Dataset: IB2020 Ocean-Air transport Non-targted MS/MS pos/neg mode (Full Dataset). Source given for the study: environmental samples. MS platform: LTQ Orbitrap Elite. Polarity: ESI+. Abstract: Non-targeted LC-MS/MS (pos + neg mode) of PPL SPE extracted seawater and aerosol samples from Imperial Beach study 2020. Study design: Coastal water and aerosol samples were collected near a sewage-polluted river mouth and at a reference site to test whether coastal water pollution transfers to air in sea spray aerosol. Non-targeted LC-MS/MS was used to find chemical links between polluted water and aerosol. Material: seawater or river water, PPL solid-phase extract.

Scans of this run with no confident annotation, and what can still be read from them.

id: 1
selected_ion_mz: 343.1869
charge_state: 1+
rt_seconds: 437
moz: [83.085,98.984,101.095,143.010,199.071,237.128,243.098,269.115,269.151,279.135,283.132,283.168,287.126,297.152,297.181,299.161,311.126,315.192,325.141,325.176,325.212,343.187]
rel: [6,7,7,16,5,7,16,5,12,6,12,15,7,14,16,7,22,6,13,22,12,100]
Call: [M+H]+ of C14H31O7P; a weak lead is bis(2-butoxyethyl) 2-hydroxyethyl phosphate, CCCCOCCOP(=O)(OCCO)OCCOCCCC or something close to it.

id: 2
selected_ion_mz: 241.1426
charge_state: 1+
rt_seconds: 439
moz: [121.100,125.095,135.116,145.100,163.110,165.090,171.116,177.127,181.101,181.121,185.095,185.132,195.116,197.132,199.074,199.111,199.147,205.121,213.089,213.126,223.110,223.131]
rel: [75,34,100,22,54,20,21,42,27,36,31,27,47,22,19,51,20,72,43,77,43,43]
annotation: ["C9H13+","C8H13O+","C10H15+","C11H13+","C11H15O+","C10H13O2+",null,"C12H17O+",null,"C11H17O2+",null,null,null,null,null,null,null,"C13H17O2+",null,null,null,"C13H19O3+"]
Call: Likely formula C13H20O4 ([M+H]+, ion C13H21O4+).

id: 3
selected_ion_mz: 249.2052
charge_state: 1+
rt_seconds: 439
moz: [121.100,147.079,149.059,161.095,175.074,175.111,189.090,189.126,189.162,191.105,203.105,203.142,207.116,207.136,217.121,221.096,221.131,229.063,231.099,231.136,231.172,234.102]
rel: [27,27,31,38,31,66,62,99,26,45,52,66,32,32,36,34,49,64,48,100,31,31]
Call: Best ion formula, uncertain: C13H29O4+. The call may need more than this one scan.

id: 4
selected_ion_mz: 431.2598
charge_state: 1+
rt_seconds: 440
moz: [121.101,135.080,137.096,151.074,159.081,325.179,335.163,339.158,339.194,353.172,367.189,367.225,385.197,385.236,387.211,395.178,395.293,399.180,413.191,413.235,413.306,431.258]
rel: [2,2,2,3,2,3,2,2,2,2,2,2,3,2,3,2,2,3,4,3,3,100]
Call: The ion is C20H40NaO8+. This ion alone may not settle the call.

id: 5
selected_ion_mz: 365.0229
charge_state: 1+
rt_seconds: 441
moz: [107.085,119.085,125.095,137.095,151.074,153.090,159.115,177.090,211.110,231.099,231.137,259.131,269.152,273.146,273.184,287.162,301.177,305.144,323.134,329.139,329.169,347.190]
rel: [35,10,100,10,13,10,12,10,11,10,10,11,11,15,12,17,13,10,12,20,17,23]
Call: Fragments with one fitting formula: 153.090 C9H13O2+, 137.095 C9H13O+, 125.095 C8H13O+, 119.085 C9H11+, 107.085 C8H11+. Tentative formulas, best first: C14H14BrN4O3+, score 0.09.

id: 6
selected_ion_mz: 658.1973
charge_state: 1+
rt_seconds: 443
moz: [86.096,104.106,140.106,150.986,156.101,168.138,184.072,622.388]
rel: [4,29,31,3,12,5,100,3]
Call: Fragments with one fitting formula: 156.101 C8H14NO2+, 140.106 C8H14NO+, 104.106 C5H14NO+. Possible markers: 104.106 (choline). Tentative formulas, best first: C28H36NO17+, score 0.27.

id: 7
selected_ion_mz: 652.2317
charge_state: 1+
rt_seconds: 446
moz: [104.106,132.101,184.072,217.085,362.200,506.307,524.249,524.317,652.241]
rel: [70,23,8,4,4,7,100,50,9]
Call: Fragments with one fitting formula: 132.101 C6H14NO2+, 104.106 C5H14NO+. Possible markers: 104.106 (choline).

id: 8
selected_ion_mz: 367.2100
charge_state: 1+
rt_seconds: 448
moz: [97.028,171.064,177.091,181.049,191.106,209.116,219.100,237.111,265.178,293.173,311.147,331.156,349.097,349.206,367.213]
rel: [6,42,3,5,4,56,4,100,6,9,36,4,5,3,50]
annotation: ["C5H5O2+","C8H11O4+",null,"C9H9O4+",null,"C12H17O3+","C13H15O3+","C13H17O4+","C16H25O3+","C17H25O4+","C16H23O6+",null,null,null,"C20H31O6+ precursor"]
Call: Best ion formula, uncertain: C20H31O6+.
